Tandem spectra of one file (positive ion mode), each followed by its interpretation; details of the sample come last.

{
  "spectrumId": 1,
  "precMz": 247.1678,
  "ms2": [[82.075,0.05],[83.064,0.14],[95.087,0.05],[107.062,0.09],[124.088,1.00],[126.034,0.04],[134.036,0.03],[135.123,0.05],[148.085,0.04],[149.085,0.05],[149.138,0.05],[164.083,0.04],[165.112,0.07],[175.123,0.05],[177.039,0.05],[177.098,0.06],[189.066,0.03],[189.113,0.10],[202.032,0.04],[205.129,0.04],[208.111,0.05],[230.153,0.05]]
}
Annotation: The ion is C12H19N6+. This scan alone may not settle the call. Estimated probability 0.95. Retention 4.8 min.
Fragment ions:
  189.113 = C10H13N4+ (C2H6N2 lost)
  165.112 = C8H13N4+ (C4H6N2 lost)
  124.088 = C6H10N3+ (C6H9N3 lost)
  107.062 = C6H7N2+ (C6H12N4 lost)
  95.087 = C7H11+ (C5H8N6 lost)

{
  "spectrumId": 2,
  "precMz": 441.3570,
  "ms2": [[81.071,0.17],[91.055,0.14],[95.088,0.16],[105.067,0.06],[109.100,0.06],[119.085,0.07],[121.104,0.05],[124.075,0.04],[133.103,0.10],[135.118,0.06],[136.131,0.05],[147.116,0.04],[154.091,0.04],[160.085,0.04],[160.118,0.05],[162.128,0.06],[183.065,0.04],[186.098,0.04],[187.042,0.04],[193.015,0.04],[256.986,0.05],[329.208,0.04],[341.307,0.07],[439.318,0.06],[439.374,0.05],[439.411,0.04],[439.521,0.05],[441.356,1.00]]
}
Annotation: Small ions: 162.128 C11H16N+, 135.118 C10H15+, 81.071 C6H9+. No confident formula. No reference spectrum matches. Retention 4.5 min.

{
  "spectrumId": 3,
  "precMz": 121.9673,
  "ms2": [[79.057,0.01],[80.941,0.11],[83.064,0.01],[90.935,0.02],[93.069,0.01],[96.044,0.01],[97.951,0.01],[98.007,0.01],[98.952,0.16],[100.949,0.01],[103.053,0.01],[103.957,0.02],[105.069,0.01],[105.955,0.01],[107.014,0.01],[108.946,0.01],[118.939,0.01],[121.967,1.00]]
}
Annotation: Likely inorganic or metal-containing ion. Estimated probability 0.80. Retention 4.5 min.

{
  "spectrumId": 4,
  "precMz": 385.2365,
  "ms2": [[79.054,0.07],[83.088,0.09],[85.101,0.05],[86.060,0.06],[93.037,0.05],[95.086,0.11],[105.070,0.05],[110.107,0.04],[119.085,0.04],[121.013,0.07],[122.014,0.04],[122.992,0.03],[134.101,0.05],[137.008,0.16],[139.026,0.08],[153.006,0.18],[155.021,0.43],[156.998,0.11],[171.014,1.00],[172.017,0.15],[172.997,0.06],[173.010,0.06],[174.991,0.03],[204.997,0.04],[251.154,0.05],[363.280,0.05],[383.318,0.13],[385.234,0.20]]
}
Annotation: Tentative composition C22H34NaO4+. Another ion of the same compound would help confirm this. Some main peaks are unassigned, so the spectrum may be mixed. Retention 4.6 min.

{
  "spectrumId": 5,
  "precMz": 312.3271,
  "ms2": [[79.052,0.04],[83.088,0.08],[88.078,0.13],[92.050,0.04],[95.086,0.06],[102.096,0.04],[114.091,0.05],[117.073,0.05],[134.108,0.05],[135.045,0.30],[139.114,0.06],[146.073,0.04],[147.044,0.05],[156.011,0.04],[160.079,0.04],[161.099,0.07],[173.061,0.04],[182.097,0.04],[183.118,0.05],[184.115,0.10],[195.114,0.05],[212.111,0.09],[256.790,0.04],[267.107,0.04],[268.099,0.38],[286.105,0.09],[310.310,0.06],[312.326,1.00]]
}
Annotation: Tentative composition C20H42NO+. This scan alone may not settle the call. Retention 4.7 min.

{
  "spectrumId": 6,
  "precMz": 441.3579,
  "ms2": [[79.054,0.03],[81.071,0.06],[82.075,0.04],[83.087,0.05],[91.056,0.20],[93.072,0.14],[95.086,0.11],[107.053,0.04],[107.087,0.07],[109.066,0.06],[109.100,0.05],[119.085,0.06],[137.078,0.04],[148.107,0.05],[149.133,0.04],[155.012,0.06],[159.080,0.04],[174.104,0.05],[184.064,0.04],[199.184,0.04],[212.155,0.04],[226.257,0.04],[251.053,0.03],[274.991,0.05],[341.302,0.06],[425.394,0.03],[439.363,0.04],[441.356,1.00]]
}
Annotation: Small ions: 149.133 C11H17+, 148.107 C5H14N3O2+, 107.087 C8H11+, 95.086 C7H11+, 83.087 C6H11+, 81.071 C6H9+. No confident formula. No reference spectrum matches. Retention 4.4 min.

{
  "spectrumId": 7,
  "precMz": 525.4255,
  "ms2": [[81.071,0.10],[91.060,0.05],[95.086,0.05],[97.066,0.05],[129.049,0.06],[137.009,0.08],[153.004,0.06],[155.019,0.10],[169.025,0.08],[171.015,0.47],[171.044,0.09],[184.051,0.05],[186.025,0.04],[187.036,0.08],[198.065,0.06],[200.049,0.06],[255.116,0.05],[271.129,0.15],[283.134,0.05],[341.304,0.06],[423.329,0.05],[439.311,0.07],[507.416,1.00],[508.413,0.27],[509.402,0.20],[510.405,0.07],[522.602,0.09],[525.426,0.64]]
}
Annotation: Tentative composition C30H57N2O5+. Estimated probability 0.51. Retention 4.8 min.
Fragment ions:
  525.426 = precursor
  507.416 = C30H55N2O4+ (H2O lost)
  341.304 = C21H41O3+ (C9H16N2O2 lost)
  271.129 = C12H19N2O5+
  187.036 = C6H7N2O5+
  171.044 = C11H7O2+
  169.025 = C6H5N2O4+
  97.066 = C6H9O+
  95.086 = C7H11+
  81.071 = C6H9+

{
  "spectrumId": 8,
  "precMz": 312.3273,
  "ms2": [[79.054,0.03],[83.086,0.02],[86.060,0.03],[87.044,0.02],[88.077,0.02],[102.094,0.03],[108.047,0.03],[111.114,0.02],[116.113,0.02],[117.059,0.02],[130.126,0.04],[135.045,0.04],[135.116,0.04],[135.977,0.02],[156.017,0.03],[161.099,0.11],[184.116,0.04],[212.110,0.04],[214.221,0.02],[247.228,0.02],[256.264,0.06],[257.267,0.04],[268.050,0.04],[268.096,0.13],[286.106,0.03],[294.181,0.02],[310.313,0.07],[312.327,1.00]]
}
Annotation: Tentative composition C20H42NO+. This scan alone may not settle the call. Retention 4.6 min.

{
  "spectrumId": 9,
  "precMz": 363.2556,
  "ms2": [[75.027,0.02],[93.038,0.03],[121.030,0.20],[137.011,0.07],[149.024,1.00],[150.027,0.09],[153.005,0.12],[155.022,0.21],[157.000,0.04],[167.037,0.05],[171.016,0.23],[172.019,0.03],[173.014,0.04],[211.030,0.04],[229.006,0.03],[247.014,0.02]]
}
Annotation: Tentative composition C22H35O4+. Class: Benzene and substituted derivatives. This scan alone may not settle the call. Estimated probability 0.70. Retention 4.5 min.
Candidates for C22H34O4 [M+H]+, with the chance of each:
  Diheptyl phthalate, CCCCCCCOC(=O)c1ccccc1C(=O)OCCCCCCC, p=16%
  something else, p=84%
Fragment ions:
  149.024 = C8H5O3+

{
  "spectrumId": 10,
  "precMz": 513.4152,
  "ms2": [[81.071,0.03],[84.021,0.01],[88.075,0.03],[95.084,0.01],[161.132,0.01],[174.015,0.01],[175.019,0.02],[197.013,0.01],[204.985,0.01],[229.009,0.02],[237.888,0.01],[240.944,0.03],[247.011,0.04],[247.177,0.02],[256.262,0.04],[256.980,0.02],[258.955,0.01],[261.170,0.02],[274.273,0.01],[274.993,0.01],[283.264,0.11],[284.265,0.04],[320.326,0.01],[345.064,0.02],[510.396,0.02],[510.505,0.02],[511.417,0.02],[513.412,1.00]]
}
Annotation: Small ions: 88.075 C4H10NO+, 81.071 C6H9+. No confident formula. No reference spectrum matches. Retention 4.7 min.

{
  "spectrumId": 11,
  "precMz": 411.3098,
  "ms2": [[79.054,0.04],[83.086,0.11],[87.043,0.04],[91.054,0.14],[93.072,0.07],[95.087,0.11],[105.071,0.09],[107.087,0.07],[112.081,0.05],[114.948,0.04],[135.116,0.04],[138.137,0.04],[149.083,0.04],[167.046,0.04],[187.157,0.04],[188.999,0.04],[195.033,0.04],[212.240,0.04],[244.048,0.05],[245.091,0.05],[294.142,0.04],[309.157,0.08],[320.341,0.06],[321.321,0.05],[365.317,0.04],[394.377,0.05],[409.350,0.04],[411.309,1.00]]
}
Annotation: Small ions: 107.087 C8H11+, 87.043 C4H7O2+, 83.086 C6H11+. No confident formula. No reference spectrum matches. Retention 4.5 min.

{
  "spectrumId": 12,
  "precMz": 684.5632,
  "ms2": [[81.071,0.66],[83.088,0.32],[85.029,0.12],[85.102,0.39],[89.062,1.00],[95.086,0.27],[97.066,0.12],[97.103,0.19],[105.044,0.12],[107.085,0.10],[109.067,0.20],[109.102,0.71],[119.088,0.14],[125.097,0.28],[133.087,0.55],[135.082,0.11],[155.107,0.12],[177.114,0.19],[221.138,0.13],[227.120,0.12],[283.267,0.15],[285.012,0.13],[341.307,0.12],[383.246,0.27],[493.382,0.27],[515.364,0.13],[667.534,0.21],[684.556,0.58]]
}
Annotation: Precursor loses NH3 to 667.534. Small ions: 109.102 C8H13+, 97.103 C7H13+, 97.066 C6H9O+, 95.086 C7H11+, 85.102 C6H13+, 85.029 C4H5O2+, 81.071 C6H9+. No confident formula. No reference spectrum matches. Retention 4.6 min.

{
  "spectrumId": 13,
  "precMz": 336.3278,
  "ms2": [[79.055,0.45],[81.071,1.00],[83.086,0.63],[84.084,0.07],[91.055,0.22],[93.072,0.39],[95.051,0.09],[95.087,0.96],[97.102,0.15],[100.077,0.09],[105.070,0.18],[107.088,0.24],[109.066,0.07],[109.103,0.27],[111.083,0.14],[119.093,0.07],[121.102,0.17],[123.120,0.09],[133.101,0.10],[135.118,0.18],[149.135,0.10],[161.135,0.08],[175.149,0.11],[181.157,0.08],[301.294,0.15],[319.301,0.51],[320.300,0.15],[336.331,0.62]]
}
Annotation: Precursor loses NH3 to 319.301. Formula candidates: C22H42NO+ (score 0.82, explains 75%). If right, neutral C22H41NO, [M+H]+. If C22H42NO+: fragment formulas: 319.301 C22H39O+, 181.157 C12H21O+, 175.149 C13H19+, 135.118 C10H15+, 133.101 C10H13+, 121.102 C9H13+, 109.103 C8H13+, 109.066 C7H9O+, 105.070 C8H9+, 100.077 C5H10NO+, 97.102 C7H13+, 95.087 C7H11+, 91.055 C7H7+, 83.086 C6H11+, 81.071 C6H9+, 79.055 C6H7+. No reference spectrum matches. Retention 4.5 min.

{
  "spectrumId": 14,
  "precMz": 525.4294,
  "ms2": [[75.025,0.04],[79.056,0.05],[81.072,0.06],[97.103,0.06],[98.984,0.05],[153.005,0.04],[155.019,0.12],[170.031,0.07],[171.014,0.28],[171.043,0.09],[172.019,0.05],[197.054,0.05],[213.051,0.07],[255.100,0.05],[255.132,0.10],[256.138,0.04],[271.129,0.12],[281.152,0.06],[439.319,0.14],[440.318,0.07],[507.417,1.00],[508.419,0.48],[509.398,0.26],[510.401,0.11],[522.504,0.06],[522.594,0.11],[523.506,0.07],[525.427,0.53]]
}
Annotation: Precursor loses H2O to 507.417. Small ions: 97.103 C7H13+. No confident formula. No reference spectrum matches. Retention 4.8 min.

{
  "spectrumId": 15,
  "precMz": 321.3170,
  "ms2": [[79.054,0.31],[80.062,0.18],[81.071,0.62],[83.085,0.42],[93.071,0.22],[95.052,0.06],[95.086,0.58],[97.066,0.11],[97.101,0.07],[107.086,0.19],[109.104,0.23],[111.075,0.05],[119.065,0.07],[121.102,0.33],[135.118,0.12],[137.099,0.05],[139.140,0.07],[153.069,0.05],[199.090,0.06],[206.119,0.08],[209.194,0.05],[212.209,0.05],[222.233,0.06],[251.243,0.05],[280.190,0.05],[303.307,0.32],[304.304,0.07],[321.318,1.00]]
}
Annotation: Tentative composition C22H41O+. This spectrum alone may not be enough to confirm it. Estimated probability 0.60. Retention 4.7 min.
Fragment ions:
  321.318 = precursor
  303.307 = C22H39+ (H2O lost)
  135.118 = C10H15+ (C12H26O lost)
  121.102 = C9H13+
  107.086 = C8H11+
  97.101 = C7H13+
  97.066 = C6H9O+
  95.086 = C7H11+
  93.071 = C7H9+
  83.085 = C6H11+
  81.071 = C6H9+
  79.054 = C6H7+

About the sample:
Instrument: maXis
Run type: blank
Title: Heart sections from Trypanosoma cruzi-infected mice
